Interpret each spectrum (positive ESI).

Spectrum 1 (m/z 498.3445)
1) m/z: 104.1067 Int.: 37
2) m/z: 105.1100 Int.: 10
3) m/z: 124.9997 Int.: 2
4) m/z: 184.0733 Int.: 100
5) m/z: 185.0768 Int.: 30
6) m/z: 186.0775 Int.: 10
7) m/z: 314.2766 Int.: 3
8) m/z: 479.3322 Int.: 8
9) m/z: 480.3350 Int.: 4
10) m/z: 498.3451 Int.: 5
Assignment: The ion is C24H51NO7P+. Likely class: Glycerophospholipids. The selected precursor is its M+2 isotope peak. It comes off at 7.4 min.

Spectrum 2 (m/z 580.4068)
1) m/z: 104.1067 Int.: 100 "C5H14NO+"
2) m/z: 184.0732 Int.: 93 "C5H15NO4P+"
3) m/z: 226.1802 Int.: 12 "C13H24NO2+"
4) m/z: 283.9945 Int.: 13
5) m/z: 298.0158 Int.: 11
6) m/z: 314.0060 Int.: 10
7) m/z: 316.0283 Int.: 11
8) m/z: 396.1116 Int.: 6
9) m/z: 429.2883 Int.: 7
10) m/z: 504.3463 Int.: 9 "C26H51NO6P+ loss of C2H8N2O"
11) m/z: 522.3535 Int.: 29 "C26H53NO7P+ loss of C2H6N2"
12) m/z: 524.2439 Int.: 18
13) m/z: 543.4737 Int.: 10
14) m/z: 561.4826 Int.: 16
Assignment: Tentative composition C28H59N3O7P+. This scan alone may not settle the call. It comes off at 7.6 min.

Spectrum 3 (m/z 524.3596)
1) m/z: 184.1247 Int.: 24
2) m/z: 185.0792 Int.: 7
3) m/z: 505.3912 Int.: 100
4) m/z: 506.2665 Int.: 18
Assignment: Tentative composition C26H53NO7P+. The selected precursor is its M+2 isotope peak. It comes off at 7.6 min.

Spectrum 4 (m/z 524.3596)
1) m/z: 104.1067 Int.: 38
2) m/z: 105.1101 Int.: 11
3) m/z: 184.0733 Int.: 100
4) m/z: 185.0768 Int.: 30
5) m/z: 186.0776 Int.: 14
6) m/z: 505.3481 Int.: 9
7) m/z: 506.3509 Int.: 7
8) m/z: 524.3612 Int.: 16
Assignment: Tentative composition C26H53NO7P+. The selected precursor is its M+2 isotope peak. It comes off at 7.6 min.

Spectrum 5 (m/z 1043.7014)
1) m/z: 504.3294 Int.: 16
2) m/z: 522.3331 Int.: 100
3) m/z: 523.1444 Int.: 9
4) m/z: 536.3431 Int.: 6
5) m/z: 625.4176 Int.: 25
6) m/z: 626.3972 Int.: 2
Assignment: The ion is C52H105N2O14P2+. This scan alone may not settle the call. Much of the strong signal is not assigned to this ion. It comes off at 7.6 min.

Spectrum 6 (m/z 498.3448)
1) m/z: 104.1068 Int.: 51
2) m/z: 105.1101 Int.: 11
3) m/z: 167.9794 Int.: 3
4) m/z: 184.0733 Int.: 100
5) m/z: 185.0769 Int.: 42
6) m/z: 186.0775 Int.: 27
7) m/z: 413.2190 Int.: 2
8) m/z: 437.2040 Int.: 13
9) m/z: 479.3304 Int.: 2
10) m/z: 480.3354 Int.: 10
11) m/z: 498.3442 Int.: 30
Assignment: The ion is C24H51NO7P+. Likely class: Glycerophospholipids. The selected precursor is its M+2 isotope peak. It comes off at 7.6 min.

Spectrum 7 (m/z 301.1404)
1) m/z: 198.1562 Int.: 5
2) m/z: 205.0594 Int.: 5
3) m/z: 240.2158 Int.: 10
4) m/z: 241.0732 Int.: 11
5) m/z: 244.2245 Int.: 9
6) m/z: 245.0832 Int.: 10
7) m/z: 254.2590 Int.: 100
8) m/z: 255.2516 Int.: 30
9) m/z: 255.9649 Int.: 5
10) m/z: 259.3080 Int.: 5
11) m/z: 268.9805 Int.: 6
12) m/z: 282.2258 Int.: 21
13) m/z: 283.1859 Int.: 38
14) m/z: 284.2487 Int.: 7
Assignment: Tentative composition C16H22NaO4+. Much of the strong signal is not assigned to this ion. It comes off at 7.2 min.

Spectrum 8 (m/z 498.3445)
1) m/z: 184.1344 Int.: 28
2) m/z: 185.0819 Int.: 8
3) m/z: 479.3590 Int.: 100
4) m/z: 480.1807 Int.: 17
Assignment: The ion is C24H51NO7P+. The selected precursor is its M+2 isotope peak. It comes off at 7.4 min.

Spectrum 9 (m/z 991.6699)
1) m/z: 478.3516 Int.: 18 "C28H48NO5+"
2) m/z: 496.3271 Int.: 100
3) m/z: 510.3184 Int.: 7 "C24H49NO8P+"
4) m/z: 599.4181 Int.: 30 "C30H65O7P2+"
Assignment: The ion is C48H101N2O14P2+. This scan alone may not settle the call. It comes off at 7.5 min.

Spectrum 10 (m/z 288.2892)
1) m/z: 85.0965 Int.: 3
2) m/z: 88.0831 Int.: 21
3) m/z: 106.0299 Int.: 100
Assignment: The ion is C17H38NO2+. It comes off at 7.3 min.

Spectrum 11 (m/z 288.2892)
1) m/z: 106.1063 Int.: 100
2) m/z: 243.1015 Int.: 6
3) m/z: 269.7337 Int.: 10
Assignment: The ion is C17H38NO2+. It comes off at 7.5 min.

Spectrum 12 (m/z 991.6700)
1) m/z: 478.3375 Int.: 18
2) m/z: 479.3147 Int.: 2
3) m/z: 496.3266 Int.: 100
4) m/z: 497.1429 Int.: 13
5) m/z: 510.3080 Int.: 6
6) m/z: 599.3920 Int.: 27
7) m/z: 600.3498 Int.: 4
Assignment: The ion is C48H101N2O14P2+. This scan alone may not settle the call. It comes off at 7.4 min.

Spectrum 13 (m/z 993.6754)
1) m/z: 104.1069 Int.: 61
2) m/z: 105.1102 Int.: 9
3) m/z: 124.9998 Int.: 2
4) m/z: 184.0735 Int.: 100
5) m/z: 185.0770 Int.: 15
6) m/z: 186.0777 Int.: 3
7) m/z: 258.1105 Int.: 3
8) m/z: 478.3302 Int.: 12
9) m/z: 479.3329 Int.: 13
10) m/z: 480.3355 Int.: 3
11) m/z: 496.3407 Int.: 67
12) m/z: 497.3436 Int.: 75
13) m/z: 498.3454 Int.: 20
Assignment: Tentative composition C48H101N2O14P2+. The selected precursor is its M+2 isotope peak. It comes off at 7.4 min.

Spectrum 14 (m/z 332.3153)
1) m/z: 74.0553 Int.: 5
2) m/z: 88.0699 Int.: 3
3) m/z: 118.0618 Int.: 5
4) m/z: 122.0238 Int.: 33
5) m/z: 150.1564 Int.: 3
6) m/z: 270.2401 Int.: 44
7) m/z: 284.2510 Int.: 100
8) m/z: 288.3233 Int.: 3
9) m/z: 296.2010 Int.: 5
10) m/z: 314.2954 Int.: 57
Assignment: Tentative composition C19H42NO3+. This scan alone may not settle the call. Much of the strong signal is not assigned to this ion. It comes off at 7.3 min.

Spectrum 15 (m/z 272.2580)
1) m/z: 226.2531 Int.: 3
2) m/z: 244.2633 Int.: 97 "C15H34NO+ loss of CO"
3) m/z: 254.2477 Int.: 38 "C16H32NO+ loss of H2O"
4) m/z: 272.2585 Int.: 100 "C16H34NO2+ (precursor)"
Assignment: Ion C16H34NO2+, likely [M+H]+ of C16H33NO2; structure open. It comes off at 7.3 min.

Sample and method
Sample origin: Homo sapiens
Preparation in this study: Modified Folch chloroform/methanol extraction of 25 µL plasma; reversed-phase CSH C18 LC with positive ESI on an LTQ Orbitrap Velos; Agilent 6560 IM-QTOF also used.
Extract: modified Folch chloroform/methanol
Method: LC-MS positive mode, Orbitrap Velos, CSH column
Material: plasma
Data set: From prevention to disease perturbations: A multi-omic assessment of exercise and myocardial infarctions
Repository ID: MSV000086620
